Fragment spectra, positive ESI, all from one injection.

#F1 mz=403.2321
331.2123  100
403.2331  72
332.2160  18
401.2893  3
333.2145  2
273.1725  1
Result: Ion C18H36NaO8+, likely [M+Na]+ of C18H36O8; structure open. (p = 0.85). tR 4.4 min.
Ranked candidates for C18H36O8 [M+Na]+: CC(O)COC(C)COC(C)COC(C)COC(C)COCCC(=O)O (0.30) | CCC(C)COCCOCCOCCOCCOCCOCCC(=O)O (0.12) | CC(O)COC(C)COC(C)COC(C)COC(C)COC(C)C(=O)O (in silico) (0.03) | not listed (0.55)

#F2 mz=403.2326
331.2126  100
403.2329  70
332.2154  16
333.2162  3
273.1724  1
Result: Ion C18H36NaO8+, likely [M+Na]+ of C18H36O8; structure open. (p = 0.85). tR 4.4 min.
Ranked candidates for C18H36O8 [M+Na]+: CC(O)COC(C)COC(C)COC(C)COC(C)COCCC(=O)O (0.30) | CCC(C)COCCOCCOCCOCCOCCOCCC(=O)O (0.12) | CC(O)COC(C)COC(C)COC(C)COC(C)COC(C)C(=O)O (in silico) (0.03) | not listed (0.55)

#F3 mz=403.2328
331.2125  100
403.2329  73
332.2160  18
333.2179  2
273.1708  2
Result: Ion C18H36NaO8+, likely [M+Na]+ of C18H36O8; structure open. (p = 0.85). tR 4.4 min.
Ranked candidates for C18H36O8 [M+Na]+: CC(O)COC(C)COC(C)COC(C)COC(C)COCCC(=O)O (0.30) | CCC(C)COCCOCCOCCOCCOCCOCCC(=O)O (0.12) | CC(O)COC(C)COC(C)COC(C)COC(C)COC(C)C(=O)O (in silico) (0.03) | not listed (0.55)

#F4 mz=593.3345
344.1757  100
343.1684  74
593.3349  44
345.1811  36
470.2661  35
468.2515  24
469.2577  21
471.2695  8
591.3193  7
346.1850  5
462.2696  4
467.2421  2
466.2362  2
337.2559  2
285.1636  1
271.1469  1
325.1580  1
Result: Ion C33H45N4O6+, likely [M+H]+ of C33H44N4O6; structure open. Likely class: Tetrapyrroles and derivatives. (p = 0.88). tR 4.4 min.
Ranked candidates for C33H44N4O6 [M+H]+: CCC1=C(C)C(=O)NC1CC1=NC(=Cc2[nH]c(CC3NC(=O)C(CC)C3C)c(C)c2CCC(=O)O)C(CCC(=O)O)=C1C (in silico) (0.12) | CCC=C(C)C(Cc1[nH]c(C=C2N=C(CC3NC(=O)C(C)=C3CC)C(C)=C2CCC(=O)O)c(CCC(=O)O)c1C)NC=O (0.04) | not listed (0.84)
Peaks: m/z 468.2515 C26H34N3O5+ | m/z 469.2577 C28H37O6+ | m/z 470.2661 C26H36N3O5+ | m/z 593.3349 C33H45N4O6+ (precursor)

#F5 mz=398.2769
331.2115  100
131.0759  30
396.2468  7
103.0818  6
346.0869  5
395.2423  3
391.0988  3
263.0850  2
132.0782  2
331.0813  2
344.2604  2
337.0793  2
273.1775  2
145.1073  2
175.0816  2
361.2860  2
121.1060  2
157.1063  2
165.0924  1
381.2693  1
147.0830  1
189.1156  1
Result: Ion C18H40NO8+, likely [M+NH4]+ of C18H36O8; structure open. Another ion of the same compound would help confirm this. (p = 0.79). tR 4.4 min.
Peaks: m/z 331.2115 C17H31O6+ (CH9NO2 lost)

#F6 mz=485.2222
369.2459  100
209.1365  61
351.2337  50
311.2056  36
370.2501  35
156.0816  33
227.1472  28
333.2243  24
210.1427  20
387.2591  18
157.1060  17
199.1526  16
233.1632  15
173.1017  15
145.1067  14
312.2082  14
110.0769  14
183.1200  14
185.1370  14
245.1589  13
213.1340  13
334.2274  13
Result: Composition C24H37O8S+; not identified further. Likely class: Steroids and steroid derivatives. This scan alone may not settle the call. (p = 0.95). tR 4.5 min.
Peaks: m/z 145.1067 C8H17S+ | m/z 157.1060 C9H17S+ | m/z 173.1017 C9H17OS+ | m/z 183.1200 C11H19S+ | m/z 185.1370 C11H21S+ | m/z 199.1526 C12H23S+ | m/z 209.1365 C13H21S+ | m/z 213.1340 C12H21OS+ | m/z 227.1472 C13H23OS+ | m/z 245.1589 C13H25O2S+ | m/z 333.2243 C21H33OS+ | m/z 369.2459 C21H37O3S+

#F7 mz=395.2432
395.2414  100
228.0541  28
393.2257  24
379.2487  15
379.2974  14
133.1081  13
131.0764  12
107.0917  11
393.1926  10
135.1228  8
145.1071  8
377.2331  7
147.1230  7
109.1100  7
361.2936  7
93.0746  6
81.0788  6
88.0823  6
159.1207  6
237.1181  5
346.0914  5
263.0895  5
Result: Ion formula probably C20H36NaO6+. This scan alone may not settle the call. tR 4.6 min.

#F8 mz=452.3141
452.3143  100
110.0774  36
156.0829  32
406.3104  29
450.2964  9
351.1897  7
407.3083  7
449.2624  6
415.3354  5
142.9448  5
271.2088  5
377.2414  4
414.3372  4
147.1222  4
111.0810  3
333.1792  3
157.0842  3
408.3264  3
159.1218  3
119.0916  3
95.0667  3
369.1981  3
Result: Composition C24H42N3O5+; not identified further. This scan alone may not settle the call. tR 4.6 min.

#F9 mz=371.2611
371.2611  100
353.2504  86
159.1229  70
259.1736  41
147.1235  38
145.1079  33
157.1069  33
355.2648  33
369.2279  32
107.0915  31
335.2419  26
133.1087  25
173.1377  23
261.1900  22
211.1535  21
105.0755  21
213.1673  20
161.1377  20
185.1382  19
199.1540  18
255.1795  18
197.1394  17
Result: Composition C24H35O3+; not identified further. Some main peaks are unassigned, so the spectrum may be mixed. tR 4.7 min.

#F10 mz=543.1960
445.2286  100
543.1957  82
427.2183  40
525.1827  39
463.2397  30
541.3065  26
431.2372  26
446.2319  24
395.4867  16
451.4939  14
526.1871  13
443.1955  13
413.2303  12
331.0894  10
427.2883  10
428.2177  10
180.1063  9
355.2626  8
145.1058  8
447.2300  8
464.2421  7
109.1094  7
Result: Losses from the precursor: H2O to 525.1827, SO3 to 463.2397. Formula candidates: C23H35N4O7S2+ 0.10. tR 4.7 min.

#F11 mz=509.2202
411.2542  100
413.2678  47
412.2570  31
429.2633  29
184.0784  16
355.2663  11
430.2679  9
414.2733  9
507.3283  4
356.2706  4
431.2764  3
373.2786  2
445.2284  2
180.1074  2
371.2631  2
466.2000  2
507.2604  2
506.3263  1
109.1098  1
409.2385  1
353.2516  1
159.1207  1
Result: Ion C24H38NaO8S+, likely [M+Na]+ of C24H38O8S; structure open. This scan alone may not settle the call. (p = 0.75). tR 4.7 min.
Peaks: m/z 355.2663 C22H36NaO2+ | m/z 411.2542 C24H36NaO4+ (H2O4S lost) | m/z 413.2678 C24H38NaO4+ (O4S lost) | m/z 429.2633 C24H38NaO5+ (SO3 lost)

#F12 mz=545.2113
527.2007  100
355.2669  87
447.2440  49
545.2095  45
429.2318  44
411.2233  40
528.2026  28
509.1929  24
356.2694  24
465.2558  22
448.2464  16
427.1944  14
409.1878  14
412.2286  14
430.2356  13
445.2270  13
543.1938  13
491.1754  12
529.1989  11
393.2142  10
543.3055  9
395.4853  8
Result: Losses from the precursor: H2O to 527.2007, 2 H2O to 509.1929, SO3 to 465.2558. tR 4.8 min.

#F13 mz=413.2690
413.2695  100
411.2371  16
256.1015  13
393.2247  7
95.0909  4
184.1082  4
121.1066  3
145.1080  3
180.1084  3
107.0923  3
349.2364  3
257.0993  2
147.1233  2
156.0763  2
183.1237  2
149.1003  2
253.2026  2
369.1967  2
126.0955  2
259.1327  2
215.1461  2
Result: Ion formula probably C24H38NaO4+. This scan alone may not settle the call. tR 4.8 min.

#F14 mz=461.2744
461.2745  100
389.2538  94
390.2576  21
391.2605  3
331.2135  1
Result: Ion C21H42NaO9+, likely [M+Na]+ of C21H42O9; structure open. (p = 0.78). tR 4.8 min.
Ranked candidates for C21H42O9 [M+Na]+: CC(O)COC(C)COC(C)COC(C)COC(C)COC(C)COCCC(=O)O (0.24) | CC(O)COC(C)COC(C)COC(C)COC(C)COC(C)COC(C)C(=O)O (in silico) (0.11) | not listed (0.65)

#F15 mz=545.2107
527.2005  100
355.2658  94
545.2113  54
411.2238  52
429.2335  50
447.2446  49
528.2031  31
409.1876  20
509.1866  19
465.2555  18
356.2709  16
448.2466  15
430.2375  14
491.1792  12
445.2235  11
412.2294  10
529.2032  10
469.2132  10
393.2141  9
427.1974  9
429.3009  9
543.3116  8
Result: Losses from the precursor: H2O to 527.2005, 2 H2O to 509.1866, 3 H2O to 491.1792, SO3 to 465.2555. Formula candidates: C25H39O9P2+ 0.22. tR 4.8 min.

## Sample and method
Organism or sample type: Mus musculus
Mass spectrometer: impact
Preparation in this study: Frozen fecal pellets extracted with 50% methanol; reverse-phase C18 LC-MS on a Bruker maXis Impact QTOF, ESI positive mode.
Time: day 64 post-infection
Infection phase: post
Latitude and longitude as deposited: 32.84 N, 117.26 W
Method: LC-MS C18 positive ESI, maXis Impact
Health: Chagas disease (infected)
Treatment: Trypanosoma cruzi infection (CL+Luc)
Extract: 50% methanol
Material: feces
MassIVE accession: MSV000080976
